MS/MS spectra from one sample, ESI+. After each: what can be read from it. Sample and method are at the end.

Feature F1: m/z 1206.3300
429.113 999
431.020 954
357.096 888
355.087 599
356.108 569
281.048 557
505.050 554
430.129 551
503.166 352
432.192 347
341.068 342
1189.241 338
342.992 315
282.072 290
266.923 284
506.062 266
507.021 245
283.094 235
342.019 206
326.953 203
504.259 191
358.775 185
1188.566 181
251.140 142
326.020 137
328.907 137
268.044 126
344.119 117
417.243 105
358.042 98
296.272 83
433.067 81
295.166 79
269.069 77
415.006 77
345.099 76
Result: Reads as siloxane background ion. This scan alone may not settle the call. Confidence 0.93. Elutes at 1543 s.

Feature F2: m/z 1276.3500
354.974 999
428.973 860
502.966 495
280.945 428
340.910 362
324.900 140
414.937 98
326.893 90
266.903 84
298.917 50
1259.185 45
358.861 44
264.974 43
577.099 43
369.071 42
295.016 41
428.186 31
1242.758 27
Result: Reads as siloxane background ion. This scan alone may not settle the call. Confidence 0.93. Elutes at 1553 s.

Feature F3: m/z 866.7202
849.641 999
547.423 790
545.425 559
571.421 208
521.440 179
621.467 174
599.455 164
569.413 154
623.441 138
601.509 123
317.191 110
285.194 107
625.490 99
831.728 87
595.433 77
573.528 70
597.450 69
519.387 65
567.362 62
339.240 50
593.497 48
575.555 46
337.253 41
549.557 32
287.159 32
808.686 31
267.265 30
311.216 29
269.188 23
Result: Best ion formula, uncertain: C55H96NO6+. Elutes at 1560 s.

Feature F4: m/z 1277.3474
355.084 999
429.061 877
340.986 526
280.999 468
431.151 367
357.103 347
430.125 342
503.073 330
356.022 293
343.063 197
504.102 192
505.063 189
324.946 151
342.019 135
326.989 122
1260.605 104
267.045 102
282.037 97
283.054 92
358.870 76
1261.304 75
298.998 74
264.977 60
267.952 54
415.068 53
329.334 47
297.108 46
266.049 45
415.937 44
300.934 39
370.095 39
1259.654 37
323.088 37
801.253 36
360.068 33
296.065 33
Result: Reads as siloxane background ion. This scan alone may not settle the call. Confidence 0.93. Elutes at 1562 s.

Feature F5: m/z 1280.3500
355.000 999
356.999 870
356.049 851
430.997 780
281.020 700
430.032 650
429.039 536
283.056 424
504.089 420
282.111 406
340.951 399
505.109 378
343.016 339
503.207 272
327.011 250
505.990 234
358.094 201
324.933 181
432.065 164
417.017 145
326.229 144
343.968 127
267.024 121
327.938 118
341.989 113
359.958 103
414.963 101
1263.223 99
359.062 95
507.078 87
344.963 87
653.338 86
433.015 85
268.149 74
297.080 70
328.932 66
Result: Reads as siloxane background ion. This scan alone may not settle the call. Confidence 0.93. Elutes at 1563 s.

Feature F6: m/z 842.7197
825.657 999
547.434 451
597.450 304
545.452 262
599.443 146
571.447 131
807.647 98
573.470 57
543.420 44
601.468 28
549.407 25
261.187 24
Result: Ion formula C53H96NO6+; adduct and structure open. Some main peaks are unassigned, so the spectrum may be mixed. Elutes at 1567 s.

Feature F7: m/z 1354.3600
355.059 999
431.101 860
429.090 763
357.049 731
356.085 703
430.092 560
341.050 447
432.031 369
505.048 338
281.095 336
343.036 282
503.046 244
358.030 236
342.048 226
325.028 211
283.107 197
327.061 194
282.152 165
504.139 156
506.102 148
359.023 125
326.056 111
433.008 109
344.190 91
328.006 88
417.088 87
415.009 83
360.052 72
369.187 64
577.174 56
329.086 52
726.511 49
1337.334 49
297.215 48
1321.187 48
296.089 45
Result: Reads as siloxane background ion. This scan alone may not settle the call. Confidence 0.93. Elutes at 1571 s.

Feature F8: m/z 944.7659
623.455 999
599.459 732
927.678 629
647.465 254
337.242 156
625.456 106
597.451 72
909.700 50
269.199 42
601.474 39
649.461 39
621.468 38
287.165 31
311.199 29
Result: Best ion formula, uncertain: C61H102NO6+. Elutes at 1575 s.

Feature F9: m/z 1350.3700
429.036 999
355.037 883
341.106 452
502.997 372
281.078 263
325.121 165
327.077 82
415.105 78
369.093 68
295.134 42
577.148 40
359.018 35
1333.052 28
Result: Reads as siloxane background ion. This scan alone may not settle the call. Confidence 0.93. Elutes at 1578 s.

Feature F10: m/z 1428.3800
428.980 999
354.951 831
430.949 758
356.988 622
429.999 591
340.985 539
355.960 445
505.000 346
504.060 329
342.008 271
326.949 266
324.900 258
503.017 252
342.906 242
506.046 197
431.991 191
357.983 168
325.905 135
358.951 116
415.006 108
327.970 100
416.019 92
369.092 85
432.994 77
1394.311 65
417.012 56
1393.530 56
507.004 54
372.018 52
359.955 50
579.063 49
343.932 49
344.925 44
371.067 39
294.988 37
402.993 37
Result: Reads as siloxane background ion. This scan alone may not settle the call. Confidence 0.93. Elutes at 1587 s.

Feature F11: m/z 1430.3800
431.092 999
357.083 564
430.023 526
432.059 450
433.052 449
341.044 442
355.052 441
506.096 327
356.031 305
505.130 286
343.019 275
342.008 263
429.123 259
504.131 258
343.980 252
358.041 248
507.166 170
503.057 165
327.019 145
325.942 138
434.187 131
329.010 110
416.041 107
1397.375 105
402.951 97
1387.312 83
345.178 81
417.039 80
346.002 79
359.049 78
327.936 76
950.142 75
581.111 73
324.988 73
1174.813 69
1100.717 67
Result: Reads as siloxane background ion. This scan alone may not settle the call. Confidence 0.93. Elutes at 1591 s.

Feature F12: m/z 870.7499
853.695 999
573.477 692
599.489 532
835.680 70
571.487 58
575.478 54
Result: Ion formula C55H100NO6+; adduct and structure open. Likely class: Glycerolipids. Confidence 0.99. Elutes at 1592 s.
Peak assignments: 573.477: C36H63NO4+•; 599.489: C38H65NO4+•

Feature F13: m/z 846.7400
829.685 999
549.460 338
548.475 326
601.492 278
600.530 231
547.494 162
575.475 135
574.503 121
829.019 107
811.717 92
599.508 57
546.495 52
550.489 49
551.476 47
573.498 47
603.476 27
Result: Best ion formula, uncertain: C53H98NO6+. The selected precursor is its M+2 isotope peak. Elutes at 1592 s.

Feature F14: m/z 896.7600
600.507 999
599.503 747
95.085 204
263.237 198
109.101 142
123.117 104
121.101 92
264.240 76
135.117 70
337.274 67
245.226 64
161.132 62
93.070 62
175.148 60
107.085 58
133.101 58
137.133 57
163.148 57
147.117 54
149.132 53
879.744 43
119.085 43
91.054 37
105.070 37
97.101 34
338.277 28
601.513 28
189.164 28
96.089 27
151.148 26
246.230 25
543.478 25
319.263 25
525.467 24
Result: Best ion formula, uncertain: C57H102NO6+. Elutes at 1594 s.
Peak assignments: 93.070: C7H9+; 95.085: C7H11+; 107.085: C8H11+; 109.101: C8H13+; 119.085: C9H11+; 121.101: C9H13+; 123.117: C9H15+; 133.101: C10H13+; 135.117: C10H15+; 137.133: C10H17+; 147.117: C11H15+; 149.132: C11H17+; 161.132: C12H17+; 163.148: C12H19+; 175.148: C13H19+; 245.226: C18H29+; 263.237: C18H31O+; 337.274: C21H37O3+; 599.503: C39H67O4+; 600.507: C39H68O4+•; 879.744: C57H99O6+ loss of NH3

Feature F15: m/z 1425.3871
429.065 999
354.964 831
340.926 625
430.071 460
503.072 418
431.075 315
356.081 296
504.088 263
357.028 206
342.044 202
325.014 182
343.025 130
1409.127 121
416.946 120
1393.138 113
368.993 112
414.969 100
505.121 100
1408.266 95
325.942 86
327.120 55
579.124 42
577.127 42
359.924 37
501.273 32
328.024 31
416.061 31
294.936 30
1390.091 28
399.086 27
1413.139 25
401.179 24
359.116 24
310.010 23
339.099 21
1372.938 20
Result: Reads as siloxane background ion. This scan alone may not settle the call. Confidence 0.93. Elutes at 1596 s.

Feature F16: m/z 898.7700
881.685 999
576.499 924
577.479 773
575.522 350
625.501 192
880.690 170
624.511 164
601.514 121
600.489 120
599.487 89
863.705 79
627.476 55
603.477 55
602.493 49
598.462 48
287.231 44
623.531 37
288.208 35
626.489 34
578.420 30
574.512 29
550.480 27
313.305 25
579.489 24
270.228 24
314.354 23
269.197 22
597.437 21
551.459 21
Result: Best ion formula, uncertain: C57H102NO6+. Likely class: Glycerolipids. The selected precursor is its M+2 isotope peak. Confidence 0.87. Elutes at 1613 s.

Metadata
Organism or sample type: Homo sapiens
MS platform: LTQ Velos ETD
Study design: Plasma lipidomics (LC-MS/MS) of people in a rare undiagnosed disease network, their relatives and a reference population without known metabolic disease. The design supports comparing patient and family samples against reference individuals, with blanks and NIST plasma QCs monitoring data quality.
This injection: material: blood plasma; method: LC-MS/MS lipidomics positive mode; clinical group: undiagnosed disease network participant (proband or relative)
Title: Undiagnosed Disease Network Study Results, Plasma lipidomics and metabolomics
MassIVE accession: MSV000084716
